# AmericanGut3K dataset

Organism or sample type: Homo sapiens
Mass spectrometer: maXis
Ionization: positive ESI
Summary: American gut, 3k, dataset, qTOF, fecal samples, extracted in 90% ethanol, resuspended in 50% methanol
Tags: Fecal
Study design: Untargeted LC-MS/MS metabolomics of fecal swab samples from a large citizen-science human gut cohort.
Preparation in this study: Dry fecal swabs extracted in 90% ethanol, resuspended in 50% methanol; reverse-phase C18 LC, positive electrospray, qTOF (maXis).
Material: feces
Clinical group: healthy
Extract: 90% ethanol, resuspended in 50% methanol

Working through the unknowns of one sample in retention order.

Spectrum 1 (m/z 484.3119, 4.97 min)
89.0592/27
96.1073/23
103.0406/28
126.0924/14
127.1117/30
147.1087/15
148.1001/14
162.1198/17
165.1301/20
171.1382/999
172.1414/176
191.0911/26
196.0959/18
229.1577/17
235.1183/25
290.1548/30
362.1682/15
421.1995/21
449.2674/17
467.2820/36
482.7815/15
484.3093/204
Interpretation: Best ion formula, uncertain: C22H46NO10+. This ion alone may not settle the call.
Fragment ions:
m/z 484.3093 C22H46NO10+ (precursor)
m/z 171.1382 C10H19O2+

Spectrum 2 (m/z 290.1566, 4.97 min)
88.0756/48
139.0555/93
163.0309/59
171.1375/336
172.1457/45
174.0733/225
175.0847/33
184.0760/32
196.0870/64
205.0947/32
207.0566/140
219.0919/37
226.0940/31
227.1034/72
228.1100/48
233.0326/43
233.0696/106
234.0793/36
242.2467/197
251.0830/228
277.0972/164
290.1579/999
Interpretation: Low-mass fragments fit 139.0555 C11H7+, 88.0756 C4H10NO+. No confident formula. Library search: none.

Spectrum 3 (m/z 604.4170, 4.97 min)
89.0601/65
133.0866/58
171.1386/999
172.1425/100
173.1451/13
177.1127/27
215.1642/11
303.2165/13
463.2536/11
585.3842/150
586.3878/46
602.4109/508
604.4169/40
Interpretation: Low-mass fragments fit 171.1386 C10H19O2+, 89.0601 C4H9O2+. No confident formula. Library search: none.

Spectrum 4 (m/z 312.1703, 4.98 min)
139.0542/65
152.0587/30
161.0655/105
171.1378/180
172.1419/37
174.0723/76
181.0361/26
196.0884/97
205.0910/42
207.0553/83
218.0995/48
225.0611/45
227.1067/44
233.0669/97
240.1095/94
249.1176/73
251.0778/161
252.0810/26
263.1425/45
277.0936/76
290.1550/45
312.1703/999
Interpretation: No confident formula. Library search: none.

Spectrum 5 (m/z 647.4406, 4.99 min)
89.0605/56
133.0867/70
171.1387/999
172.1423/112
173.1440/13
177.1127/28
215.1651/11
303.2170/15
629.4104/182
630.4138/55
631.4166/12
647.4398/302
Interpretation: Low-mass fragments fit 171.1387 C10H19O2+, 89.0605 C4H9O2+. Candidate ion formulas, none certain: C40H59N2O5+ (score 0.14, explains 82%). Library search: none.

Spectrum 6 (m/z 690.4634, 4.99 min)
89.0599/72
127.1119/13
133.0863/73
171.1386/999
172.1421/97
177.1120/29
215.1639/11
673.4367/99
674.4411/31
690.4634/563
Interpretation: [M+NH4]+ of C32H64O14, probably CCCCCCCC(=O)OCCOCCOCCOCCOCCOCCOCCOCCOCCOCCOCCOCCO. Likely class: Fatty Acyls.
Fragment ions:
m/z 690.4634 C32H68NO14+ (precursor)
m/z 673.4367 C32H65O14+ loss of NH3
m/z 171.1386 C10H19O2+ from *CCOC(=O)CCCCCCC
m/z 89.0599 C4H9O2+ from *CCOCCO
Ranked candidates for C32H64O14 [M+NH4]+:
0.78 CCCCCCCC(=O)OCCOCCOCCOCCOCCOCCOCCOCCOCCOCCOCCOCCO
0.22 something else

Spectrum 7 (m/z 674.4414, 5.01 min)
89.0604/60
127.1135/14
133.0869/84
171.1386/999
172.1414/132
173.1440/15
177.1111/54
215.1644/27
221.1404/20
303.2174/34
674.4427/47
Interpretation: Low-mass fragments fit 171.1386 C10H19O2+, 89.0604 C4H9O2+. No confident formula. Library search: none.

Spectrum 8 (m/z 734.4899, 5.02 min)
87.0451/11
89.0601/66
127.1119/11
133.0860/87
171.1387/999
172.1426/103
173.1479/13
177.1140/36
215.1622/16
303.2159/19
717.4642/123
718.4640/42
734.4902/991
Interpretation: [M+NH4]+ of C34H68O15, probably CCCCCCCC(=O)OCCOCCOCCOCCOCCOCCOCCOCCOCCOCCOCCOCCOCCO. Likely class: Fatty Acyls.
Fragment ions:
m/z 734.4902 C34H72NO15+ (precursor)
m/z 718.4640 C33H68NO15+ loss of CH4
m/z 717.4642 C34H69O15+ loss of NH3
m/z 171.1387 C10H19O2+ from *CCOC(=O)CCCCCCC
m/z 89.0601 C4H9O2+ from *CCOCCO
Ranked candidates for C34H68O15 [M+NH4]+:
0.74 CCCCCCCC(=O)OCCOCCOCCOCCOCCOCCOCCOCCOCCOCCOCCOCCOCCO
0.04 CCCCC(CC)C(=O)OCCOCCOCCOCCOCCOCCOCCOCCOCCOCCOCCOCCOCCO
0.22 something else

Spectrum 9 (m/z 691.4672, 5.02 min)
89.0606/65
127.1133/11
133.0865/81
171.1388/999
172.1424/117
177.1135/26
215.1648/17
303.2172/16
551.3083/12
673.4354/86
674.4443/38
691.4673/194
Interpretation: [M+NH4]+ of C32H64O14, probably CCCCCCCC(=O)OCCOCCOCCOCCOCCOCCOCCOCCOCCOCCOCCOCCO. Likely class: Fatty Acyls. The selected precursor is its M+1 isotope peak.

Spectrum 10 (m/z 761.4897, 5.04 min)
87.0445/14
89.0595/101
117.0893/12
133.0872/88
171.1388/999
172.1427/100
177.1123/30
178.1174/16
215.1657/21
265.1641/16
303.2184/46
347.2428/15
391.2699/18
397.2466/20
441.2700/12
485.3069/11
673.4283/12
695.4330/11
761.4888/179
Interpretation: [M+H]+ of C36H72O16; best candidate, uncertain: CCCCCCCC(=O)OCCOCCOCCOCCOCCOCCOCCOCCOCCOCCOCCOCCOCCOCCO. Likely class: Fatty Acyls.
Fragment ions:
m/z 761.4888 C36H73O16+ (precursor)
m/z 303.2184 C16H31O5+
m/z 171.1388 C10H19O2+
m/z 89.0595 C4H9O2+
Ranked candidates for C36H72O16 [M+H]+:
0.70 CCCCCCCC(=O)OCCOCCOCCOCCOCCOCCOCCOCCOCCOCCOCCOCCOCCOCCO
0.06 CCCCC(CC)C(=O)OCCOCCOCCOCCOCCOCCOCCOCCOCCOCCOCCOCCOCCOCCO
0.24 something else

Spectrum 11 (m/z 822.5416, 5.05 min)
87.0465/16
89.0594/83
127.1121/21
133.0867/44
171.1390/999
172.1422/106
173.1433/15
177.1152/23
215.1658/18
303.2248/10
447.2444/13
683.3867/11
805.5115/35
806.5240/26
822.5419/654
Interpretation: [M+NH4]+ of C38H76O17, probably CCCCCCCC(=O)OCCOCCOCCOCCOCCOCCOCCOCCOCCOCCOCCOCCOCCOCCOCCO. Likely class: Fatty Acyls.
Fragment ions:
m/z 822.5419 C38H80NO17+ (precursor)
m/z 171.1390 C10H19O2+ from *CCOC(=O)CCCCCCC
m/z 89.0594 C4H9O2+ from *CCOCCO
Ranked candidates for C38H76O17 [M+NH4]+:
0.73 CCCCCCCC(=O)OCCOCCOCCOCCOCCOCCOCCOCCOCCOCCOCCOCCOCCOCCOCCO
0.04 CCCCC(CC)C(=O)OCCOCCOCCOCCOCCOCCOCCOCCOCCOCCOCCOCCOCCOCCOCCO
0.23 something else

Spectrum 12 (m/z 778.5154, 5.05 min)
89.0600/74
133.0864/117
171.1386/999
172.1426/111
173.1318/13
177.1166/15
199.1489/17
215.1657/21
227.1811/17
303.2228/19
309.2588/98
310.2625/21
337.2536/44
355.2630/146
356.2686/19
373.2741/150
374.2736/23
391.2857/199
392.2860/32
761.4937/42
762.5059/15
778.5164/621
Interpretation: [M+NH4]+ of C36H72O16; best candidate, uncertain: CCCCCCCC(=O)OCCOCCOCCOCCOCCOCCOCCOCCOCCOCCOCCOCCOCCOCCO. Likely class: Fatty Acyls.
Fragment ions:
m/z 778.5164 C36H76NO16+ (precursor)
m/z 761.4937 C36H73O16+ loss of NH3
m/z 391.2857 C24H39O4+
m/z 373.2741 C24H37O3+
m/z 355.2630 C24H35O2+
m/z 337.2536 C24H33O+
m/z 309.2588 C23H33+
m/z 171.1386 C10H19O2+
m/z 89.0600 C4H9O2+
Ranked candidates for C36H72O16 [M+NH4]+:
0.69 CCCCCCCC(=O)OCCOCCOCCOCCOCCOCCOCCOCCOCCOCCOCCOCCOCCOCCO
0.04 CCCCC(CC)C(=O)OCCOCCOCCOCCOCCOCCOCCOCCOCCOCCOCCOCCOCCOCCO
0.27 something else

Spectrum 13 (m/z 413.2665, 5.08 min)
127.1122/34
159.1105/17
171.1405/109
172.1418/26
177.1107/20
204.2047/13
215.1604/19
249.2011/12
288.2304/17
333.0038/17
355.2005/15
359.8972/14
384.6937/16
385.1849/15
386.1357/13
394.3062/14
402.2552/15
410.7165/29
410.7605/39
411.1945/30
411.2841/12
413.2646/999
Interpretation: Low-mass fragments fit 127.1122 C8H15O+. No confident formula. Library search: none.

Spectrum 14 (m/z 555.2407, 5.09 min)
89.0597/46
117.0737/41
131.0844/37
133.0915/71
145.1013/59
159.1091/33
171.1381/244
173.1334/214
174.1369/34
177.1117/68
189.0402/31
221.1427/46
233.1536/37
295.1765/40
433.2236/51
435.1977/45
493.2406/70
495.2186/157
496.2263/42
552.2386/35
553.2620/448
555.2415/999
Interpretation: Best ion formula, uncertain: C25H40NaO12+. A better scan would help confirm this.
Fragment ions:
m/z 555.2415 C25H40NaO12+ (precursor)
m/z 493.2406 C24H38NaO9+ loss of CH2O3
m/z 433.2236 C24H33O7+
m/z 295.1765 C13H27O7+
m/z 233.1536 C15H21O2+
m/z 189.0402 C7H9O6+
m/z 177.1117 C8H17O4+
m/z 173.1334 C13H17+
m/z 171.1381 C10H19O2+
m/z 145.1013 C11H13+
m/z 89.0597 C4H9O2+

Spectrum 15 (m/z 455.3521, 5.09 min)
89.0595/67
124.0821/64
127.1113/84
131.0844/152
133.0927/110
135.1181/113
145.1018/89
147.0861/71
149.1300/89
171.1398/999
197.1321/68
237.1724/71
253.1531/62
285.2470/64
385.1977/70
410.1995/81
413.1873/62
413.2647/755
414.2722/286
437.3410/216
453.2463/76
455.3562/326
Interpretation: Best ion formula, uncertain: C30H47O3+. Some main peaks are unassigned, so the spectrum may be mixed.

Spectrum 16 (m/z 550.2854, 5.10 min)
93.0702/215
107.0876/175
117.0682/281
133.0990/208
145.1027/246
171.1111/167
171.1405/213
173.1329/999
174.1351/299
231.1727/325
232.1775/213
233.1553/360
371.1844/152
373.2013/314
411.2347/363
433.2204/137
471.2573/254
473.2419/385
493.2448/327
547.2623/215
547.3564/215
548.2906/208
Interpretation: Best ion formula, uncertain: C25H44NO12+. A better scan would help confirm this.

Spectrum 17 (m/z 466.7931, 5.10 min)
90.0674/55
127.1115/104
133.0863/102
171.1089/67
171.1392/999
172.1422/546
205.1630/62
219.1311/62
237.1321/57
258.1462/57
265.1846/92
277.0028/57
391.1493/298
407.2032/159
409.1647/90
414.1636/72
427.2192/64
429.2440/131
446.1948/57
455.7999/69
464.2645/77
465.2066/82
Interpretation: Low-mass fragments fit 171.1392 C10H19O2+. No confident formula. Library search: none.

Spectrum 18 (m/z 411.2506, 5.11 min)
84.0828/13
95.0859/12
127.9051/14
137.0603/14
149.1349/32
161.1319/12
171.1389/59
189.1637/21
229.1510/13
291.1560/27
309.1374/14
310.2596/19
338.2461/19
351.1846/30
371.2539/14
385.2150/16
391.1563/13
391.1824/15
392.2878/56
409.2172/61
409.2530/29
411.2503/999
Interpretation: Best ion formula, uncertain: C24H36NaO4+.

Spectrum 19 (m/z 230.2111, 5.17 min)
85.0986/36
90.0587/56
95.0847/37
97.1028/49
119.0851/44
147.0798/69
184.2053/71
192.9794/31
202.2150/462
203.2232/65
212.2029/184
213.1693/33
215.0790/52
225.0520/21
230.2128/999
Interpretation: Composition C13H28NO2+; not identified further. A better scan would help confirm this.

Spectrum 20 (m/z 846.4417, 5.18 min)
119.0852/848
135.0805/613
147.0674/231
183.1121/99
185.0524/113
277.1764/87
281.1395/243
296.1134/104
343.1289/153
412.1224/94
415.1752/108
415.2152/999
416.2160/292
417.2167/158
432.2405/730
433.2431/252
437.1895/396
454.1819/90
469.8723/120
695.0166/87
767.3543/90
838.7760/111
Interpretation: Best ion formula, uncertain: C48H64NO12+. This ion alone may not settle the call.
Fragment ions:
m/z 454.1819 C32H24NO2+
m/z 437.1895 C33H25O+
m/z 432.2405 C24H34NO6+
m/z 415.2152 C27H29NO3+•
m/z 415.1752 C23H27O7+
m/z 343.1289 C15H21NO8+•
m/z 296.1134 C14H18NO6+
m/z 281.1395 C15H21O5+
m/z 147.0674 C9H9NO+•
m/z 135.0805 C9H11O+
m/z 119.0852 C9H11+

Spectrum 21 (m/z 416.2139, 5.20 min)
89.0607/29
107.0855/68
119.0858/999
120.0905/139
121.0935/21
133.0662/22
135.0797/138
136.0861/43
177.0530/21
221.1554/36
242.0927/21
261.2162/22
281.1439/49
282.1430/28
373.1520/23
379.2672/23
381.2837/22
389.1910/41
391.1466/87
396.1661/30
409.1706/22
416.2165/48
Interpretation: Low-mass fragments fit 119.0858 C9H11+, 107.0855 C8H11+. No confident formula. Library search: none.

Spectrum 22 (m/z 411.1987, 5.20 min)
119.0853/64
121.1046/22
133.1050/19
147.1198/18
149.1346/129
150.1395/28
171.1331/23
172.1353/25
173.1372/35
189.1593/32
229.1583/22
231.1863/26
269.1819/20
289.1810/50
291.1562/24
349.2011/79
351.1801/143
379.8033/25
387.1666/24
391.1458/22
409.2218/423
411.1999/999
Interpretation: Best ion formula, uncertain: C19H32NaO8+.
